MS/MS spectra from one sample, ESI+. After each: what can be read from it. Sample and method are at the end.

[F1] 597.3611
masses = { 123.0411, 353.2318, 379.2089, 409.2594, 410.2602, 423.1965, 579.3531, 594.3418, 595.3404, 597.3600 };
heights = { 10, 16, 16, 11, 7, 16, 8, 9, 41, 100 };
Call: Tentative composition C33H49N4O6+. Class: Tetrapyrroles and derivatives. A better scan would help confirm this. Confidence 0.86. Elutes at 6.0 min.
Peaks:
- 123.0411 C2H7N2O4+
- 379.2089 C21H31O6+
- 410.2602 C30H34O+•
- 579.3531 C33H47N4O5+ loss of H2O
- 597.3600 C33H49N4O6+ (precursor)

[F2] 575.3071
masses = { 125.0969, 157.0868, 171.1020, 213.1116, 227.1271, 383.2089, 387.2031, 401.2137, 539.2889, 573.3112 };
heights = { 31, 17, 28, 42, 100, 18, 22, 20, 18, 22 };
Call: Tentative composition C28H47O12+. Elutes at 6.0 min.
Peaks:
- 125.0969 C8H13O+
- 157.0868 C8H13O3+
- 171.1020 C9H15O3+
- 213.1116 C11H17O4+
- 227.1271 C12H19O4+
- 383.2089 C20H31O7+
- 387.2031 C19H31O8+
- 401.2137 C20H33O8+

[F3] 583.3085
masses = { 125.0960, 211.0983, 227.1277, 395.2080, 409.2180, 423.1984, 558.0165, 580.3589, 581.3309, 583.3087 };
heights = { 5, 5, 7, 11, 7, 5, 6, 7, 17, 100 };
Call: Composition C28H48NaO11+; not identified further. Class: Glycerolipids. A better scan would help confirm this. Confidence 0.93. Elutes at 6.1 min.
Peaks:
- 125.0960 C8H13O+
- 227.1277 C12H19O4+
- 395.2080 C21H31O7+
- 409.2180 C20H34NaO7+
- 423.1984 C20H32NaO8+
- 583.3087 C28H48NaO11+ (precursor)

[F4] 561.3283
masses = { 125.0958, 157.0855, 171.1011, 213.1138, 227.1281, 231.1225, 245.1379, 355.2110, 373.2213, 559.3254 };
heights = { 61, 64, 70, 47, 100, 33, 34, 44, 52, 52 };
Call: Candidate ion formulas, none certain: C29H45N4O7+ 0.10. Elutes at 6.1 min.

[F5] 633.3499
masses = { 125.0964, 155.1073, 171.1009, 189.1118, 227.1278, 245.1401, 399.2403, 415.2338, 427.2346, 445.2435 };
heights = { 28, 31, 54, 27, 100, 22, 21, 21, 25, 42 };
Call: Tentative composition C31H53O13+. Elutes at 6.1 min.
Peaks:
- 125.0964 C8H13O+
- 155.1073 C9H15O2+
- 171.1009 C9H15O3+
- 189.1118 C9H17O4+
- 227.1278 C12H19O4+
- 399.2403 C21H35O7+
- 415.2338 C21H35O8+
- 427.2346 C22H35O8+
- 445.2435 C22H37O9+

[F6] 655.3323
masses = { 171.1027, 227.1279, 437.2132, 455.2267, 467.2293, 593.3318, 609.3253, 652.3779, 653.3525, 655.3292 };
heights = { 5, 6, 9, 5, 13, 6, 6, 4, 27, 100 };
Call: Tentative composition C31H52NaO13+. Confidence 0.56. Elutes at 6.1 min.
Peaks:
- 171.1027 C9H15O3+
- 227.1279 C12H19O4+
- 467.2293 C24H35O9+
- 593.3318 C30H50NaO10+ loss of CH2O3
- 609.3253 C30H50NaO11+ loss of CH2O2
- 655.3292 C31H52NaO13+ (precursor)

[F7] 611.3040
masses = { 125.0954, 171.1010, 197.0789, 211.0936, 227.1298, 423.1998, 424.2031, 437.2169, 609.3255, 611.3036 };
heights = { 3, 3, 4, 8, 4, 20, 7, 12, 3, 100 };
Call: Tentative composition C29H48NaO12+. Elutes at 6.2 min.
Peaks:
- 125.0954 C8H13O+
- 171.1010 C9H15O3+
- 197.0789 C8H14NaO4+
- 211.0936 C9H16NaO4+
- 611.3036 C29H48NaO12+ (precursor)

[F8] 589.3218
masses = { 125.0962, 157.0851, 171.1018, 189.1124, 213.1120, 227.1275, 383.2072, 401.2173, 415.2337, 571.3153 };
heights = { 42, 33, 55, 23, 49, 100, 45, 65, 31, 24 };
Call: Tentative composition C29H49O12+. Elutes at 6.2 min.
Peaks:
- 125.0962 C8H13O+
- 157.0851 C8H13O3+
- 171.1018 C9H15O3+
- 189.1124 C9H17O4+
- 213.1120 C11H17O4+
- 227.1275 C12H19O4+
- 383.2072 C20H31O7+
- 401.2173 C20H33O8+
- 415.2337 C21H35O8+

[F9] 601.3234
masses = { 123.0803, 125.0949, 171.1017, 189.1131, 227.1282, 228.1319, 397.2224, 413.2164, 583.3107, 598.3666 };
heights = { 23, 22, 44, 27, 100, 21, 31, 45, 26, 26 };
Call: Tentative composition C30H49O12+. Confidence 0.58. Elutes at 6.2 min.
Peaks:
- 123.0803 C8H11O+
- 125.0949 C8H13O+
- 171.1017 C9H15O3+
- 189.1131 C9H17O4+
- 227.1282 C12H19O4+
- 397.2224 C21H33O7+
- 413.2164 C21H33O8+
- 583.3107 C30H47O11+ loss of H2O

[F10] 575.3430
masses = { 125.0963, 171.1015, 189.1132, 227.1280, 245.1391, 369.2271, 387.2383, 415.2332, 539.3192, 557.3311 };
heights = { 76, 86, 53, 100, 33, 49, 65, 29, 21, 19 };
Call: Tentative composition C29H51O11+. Elutes at 6.3 min.
Peaks:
- 125.0963 C8H13O+
- 171.1015 C9H15O3+
- 189.1132 C9H17O4+
- 227.1280 C12H19O4+
- 245.1391 C12H21O5+
- 369.2271 C20H33O6+
- 387.2383 C20H35O7+
- 415.2332 C21H35O8+
- 539.3192 C29H47O9+ loss of 2 H2O
- 557.3311 C29H49O10+ loss of H2O

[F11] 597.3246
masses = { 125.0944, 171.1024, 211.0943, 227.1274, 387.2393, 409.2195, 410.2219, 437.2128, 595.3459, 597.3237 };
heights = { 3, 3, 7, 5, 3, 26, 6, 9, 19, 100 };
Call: Tentative composition C29H50NaO11+. Elutes at 6.3 min.
Peaks:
- 125.0944 C6H14NaO+
- 171.1024 C9H15O3+
- 211.0943 C9H16NaO4+
- 227.1274 C12H19O4+
- 387.2393 C20H35O7+
- 437.2128 C21H34NaO8+
- 597.3237 C29H50NaO11+ (precursor)

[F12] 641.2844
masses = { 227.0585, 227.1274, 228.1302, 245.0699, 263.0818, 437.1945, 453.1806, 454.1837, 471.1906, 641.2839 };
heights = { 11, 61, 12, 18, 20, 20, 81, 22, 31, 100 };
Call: Candidate ion formulas, none certain: C37H41N2O8+ 0.10. Elutes at 6.4 min.

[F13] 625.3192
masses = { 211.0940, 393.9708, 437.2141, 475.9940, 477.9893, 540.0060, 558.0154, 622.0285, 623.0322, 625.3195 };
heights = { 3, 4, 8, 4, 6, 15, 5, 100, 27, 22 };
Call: Tentative composition C30H50NaO12+. A better scan would help confirm this. Much of the strong signal is not assigned to this ion. Elutes at 6.4 min.

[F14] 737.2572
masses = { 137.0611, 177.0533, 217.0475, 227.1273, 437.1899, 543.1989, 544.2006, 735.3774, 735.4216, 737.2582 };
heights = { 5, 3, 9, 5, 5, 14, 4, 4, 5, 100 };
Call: Tentative composition C40H42NaO12+. Confidence 0.57. Elutes at 6.4 min.
Candidates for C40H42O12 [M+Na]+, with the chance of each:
- COc1cc(C=CC(=O)OCC(Cc2ccc(O)c(OC)c2)C(COC(=O)C=Cc2ccc(O)c(OC)c2)Cc2ccc(O)c(OC)c2)ccc1O: 44%
- none of these: 56%
Peaks:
- 217.0475 C10H10NaO4+
- 227.1273 C12H19O4+
- 737.2582 C40H42NaO12+ (precursor)

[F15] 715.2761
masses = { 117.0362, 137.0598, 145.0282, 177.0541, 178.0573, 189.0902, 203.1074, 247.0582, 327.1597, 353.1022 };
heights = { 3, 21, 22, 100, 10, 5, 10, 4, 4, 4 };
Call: Tentative composition C40H43O12+. Class: Dibenzylbutane lignans. Confidence 0.88. Elutes at 6.4 min.
Peaks:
- 137.0598 C8H9O2+
- 145.0282 C9H5O2+
- 177.0541 C10H9O3+
- 189.0902 C12H13O2+
- 203.1074 C13H15O2+
- 247.0582 C13H11O5+
- 353.1022 C20H17O6+

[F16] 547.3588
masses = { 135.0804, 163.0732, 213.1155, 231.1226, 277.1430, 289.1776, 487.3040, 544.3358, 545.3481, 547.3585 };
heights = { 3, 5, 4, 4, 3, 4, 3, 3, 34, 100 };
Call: Tentative composition C30H52NaO7+. A better scan would help confirm this. Elutes at 6.5 min.

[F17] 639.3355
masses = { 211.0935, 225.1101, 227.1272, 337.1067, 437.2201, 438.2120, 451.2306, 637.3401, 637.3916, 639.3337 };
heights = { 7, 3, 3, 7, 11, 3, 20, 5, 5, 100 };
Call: Tentative composition C31H52NaO12+. Elutes at 6.6 min.
Peaks:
- 211.0935 C9H16NaO4+
- 227.1272 C12H19O4+
- 639.3337 C31H52NaO12+ (precursor)

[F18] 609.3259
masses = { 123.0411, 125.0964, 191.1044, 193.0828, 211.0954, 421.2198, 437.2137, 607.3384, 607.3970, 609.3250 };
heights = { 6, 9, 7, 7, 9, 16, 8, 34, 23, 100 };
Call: Tentative composition C30H50NaO11+. Another ion of the same compound would help confirm this. Elutes at 6.8 min.

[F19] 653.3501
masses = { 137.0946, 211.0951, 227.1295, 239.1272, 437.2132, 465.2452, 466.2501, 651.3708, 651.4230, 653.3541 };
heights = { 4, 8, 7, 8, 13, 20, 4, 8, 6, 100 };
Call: Tentative composition C32H54NaO12+. Confidence 0.57. Elutes at 7.2 min.
Peaks:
- 137.0946 C7H14NaO+
- 239.1272 C13H19O4+
- 653.3541 C32H54NaO12+ (precursor)

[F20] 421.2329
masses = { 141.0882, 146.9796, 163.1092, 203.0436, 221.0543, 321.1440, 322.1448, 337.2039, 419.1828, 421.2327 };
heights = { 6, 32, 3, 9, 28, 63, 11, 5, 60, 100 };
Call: Ion C18H39NaO7P+, likely [M+Na]+ of C18H39O7P; structure open. Elutes at 7.3 min.

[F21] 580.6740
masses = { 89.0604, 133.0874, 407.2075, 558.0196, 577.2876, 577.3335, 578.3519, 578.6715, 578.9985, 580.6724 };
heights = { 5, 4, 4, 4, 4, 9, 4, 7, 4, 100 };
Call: Fragments with one fitting formula: 89.0604 C4H9O2+. Often a marker: 89.0604 (polyethylene glycol unit); isomers are possible. Elutes at 7.4 min.

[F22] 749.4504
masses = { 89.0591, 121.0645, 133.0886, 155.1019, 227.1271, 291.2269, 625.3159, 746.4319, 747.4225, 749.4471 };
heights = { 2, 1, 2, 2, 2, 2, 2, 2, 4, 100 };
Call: Tentative composition C41H65O12+. A better scan would help confirm this. Elutes at 7.4 min.

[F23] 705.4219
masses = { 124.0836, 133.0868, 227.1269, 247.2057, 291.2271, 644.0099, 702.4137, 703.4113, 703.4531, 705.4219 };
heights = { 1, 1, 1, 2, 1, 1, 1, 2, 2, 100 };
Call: Unknown. Elutes at 7.5 min.

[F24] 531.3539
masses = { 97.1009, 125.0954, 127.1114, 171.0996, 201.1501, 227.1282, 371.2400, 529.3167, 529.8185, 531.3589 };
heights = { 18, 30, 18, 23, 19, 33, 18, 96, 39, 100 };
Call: Fragments with one fitting formula: 97.1009 C7H13+. Elutes at 7.5 min.

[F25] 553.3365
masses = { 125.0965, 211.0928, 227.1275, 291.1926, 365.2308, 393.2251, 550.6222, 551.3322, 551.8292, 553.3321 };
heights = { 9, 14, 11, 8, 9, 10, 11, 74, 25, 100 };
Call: Tentative composition C28H50NaO9+. Elutes at 7.5 min.

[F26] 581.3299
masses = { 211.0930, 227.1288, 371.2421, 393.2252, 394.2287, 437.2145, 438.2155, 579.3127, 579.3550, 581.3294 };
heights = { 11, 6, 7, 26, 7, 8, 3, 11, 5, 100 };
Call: Tentative composition C29H50NaO10+. Elutes at 7.6 min.
Peaks:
- 211.0930 C9H16NaO4+
- 227.1288 C12H19O4+
- 437.2145 C21H34NaO8+
- 581.3294 C29H50NaO10+ (precursor)

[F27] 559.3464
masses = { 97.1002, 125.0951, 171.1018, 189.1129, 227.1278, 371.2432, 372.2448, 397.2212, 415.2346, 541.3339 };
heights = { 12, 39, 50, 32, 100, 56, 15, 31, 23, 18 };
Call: Tentative composition C29H51O10+. Elutes at 7.6 min.
Peaks:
- 97.1002 C7H13+
- 125.0951 C8H13O+
- 171.1018 C9H15O3+
- 189.1129 C9H17O4+
- 227.1278 C12H19O4+
- 371.2432 C20H35O6+
- 397.2212 C21H33O7+
- 415.2346 C21H35O8+
- 541.3339 C29H49O9+ loss of H2O

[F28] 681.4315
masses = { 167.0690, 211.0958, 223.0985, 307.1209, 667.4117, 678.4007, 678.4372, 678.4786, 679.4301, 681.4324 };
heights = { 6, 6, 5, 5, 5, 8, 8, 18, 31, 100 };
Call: Tentative composition C39H62NaO8+. A better scan would help confirm this. Elutes at 8.0 min.

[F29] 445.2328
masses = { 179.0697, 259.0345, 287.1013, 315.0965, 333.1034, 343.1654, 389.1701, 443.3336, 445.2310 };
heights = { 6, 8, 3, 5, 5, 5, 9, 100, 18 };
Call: Tentative composition C20H39NaO7P+. Much of the strong signal is not assigned to this ion. Elutes at 8.0 min.

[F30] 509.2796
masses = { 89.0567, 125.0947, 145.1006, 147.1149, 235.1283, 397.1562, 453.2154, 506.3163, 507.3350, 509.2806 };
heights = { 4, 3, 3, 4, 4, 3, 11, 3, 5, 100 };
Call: Tentative composition C29H43NaO4P+. Another ion of the same compound would help confirm this. Confidence 0.64. Elutes at 8.1 min.
Peaks:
- 125.0947 C6H14NaO+
- 145.1006 C11H13+
- 397.1562 C21H27NaO4P+
- 453.2154 C25H35NaO4P+ loss of C4H8
- 509.2806 C29H43NaO4P+ (precursor)

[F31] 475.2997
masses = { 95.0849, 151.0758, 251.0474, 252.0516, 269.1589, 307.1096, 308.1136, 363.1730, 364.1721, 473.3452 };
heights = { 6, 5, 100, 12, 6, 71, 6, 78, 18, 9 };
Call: Ion C28H44O4P+, likely [M+H]+ of C28H43O4P; structure open. Class: Organic phosphoric acids and derivatives. Confidence 0.89. Elutes at 8.4 min.
Candidates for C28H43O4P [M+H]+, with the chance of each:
- bis(2,4-ditert-butylphenyl) hydrogen phosphate, CC(C)(C)c1ccc(OP(=O)(O)Oc2ccc(C(C)(C)C)cc2C(C)(C)C)c(C(C)(C)C)c1: 30%
- bis(2,6-ditert-butylphenyl) hydrogen phosphate, CC(C)(C)c1cccc(C(C)(C)C)c1OP(=O)(O)Oc1c(C(C)(C)C)cccc1C(C)(C)C: 7%
- CC(C)(C)CC(C)(C)c1ccc(OP(=O)(O)Oc2ccc(C(C)(C)CC(C)(C)C)cc2)cc1: 4%
- bis(3,5-ditert-butylphenyl) hydrogen phosphate, CC(C)(C)c1cc(OP(=O)(O)Oc2cc(C(C)(C)C)cc(C(C)(C)C)c2)cc(C(C)(C)C)c1: 3%
- none of these: 56%
Peaks:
- 95.0849 C7H11+
- 307.1096 C16H20O4P+
- 363.1730 C20H28O4P+

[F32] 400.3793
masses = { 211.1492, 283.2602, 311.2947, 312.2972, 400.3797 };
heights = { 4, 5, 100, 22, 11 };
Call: Tentative composition C24H50NO3+. Confidence 0.86. Elutes at 8.4 min.
Candidates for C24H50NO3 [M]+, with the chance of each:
- 2-hydroxyethyl-dimethyl-(2-octadecanoyloxyethyl)azanium, CCCCCCCCCCCCCCCCCC(=O)OCC[N+](C)(C)CCO: 45%
- none of these: 55%
Peaks:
- 311.2947 C20H39O2+ loss of C4H11NO
- 400.3797 C24H50NO3+ (precursor)

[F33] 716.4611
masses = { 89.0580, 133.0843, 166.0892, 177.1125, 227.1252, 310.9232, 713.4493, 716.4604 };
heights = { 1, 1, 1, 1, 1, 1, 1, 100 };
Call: Tentative composition C34H70NO12S+. A better scan would help confirm this. Elutes at 8.8 min.

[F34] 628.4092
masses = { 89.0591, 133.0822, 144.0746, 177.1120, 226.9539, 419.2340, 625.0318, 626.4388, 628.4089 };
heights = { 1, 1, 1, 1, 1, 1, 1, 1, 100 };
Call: Tentative composition C30H62NO10S+. A better scan would help confirm this. Elutes at 8.9 min.

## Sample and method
Species: Homo sapiens
MS platform: maXis
Preparation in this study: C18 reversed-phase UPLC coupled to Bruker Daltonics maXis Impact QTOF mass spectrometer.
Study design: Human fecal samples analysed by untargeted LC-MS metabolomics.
Method: C18 reversed-phase UPLC, Bruker maXis Impact QTOF
Material: feces
Title: ONR - Human- QTOF
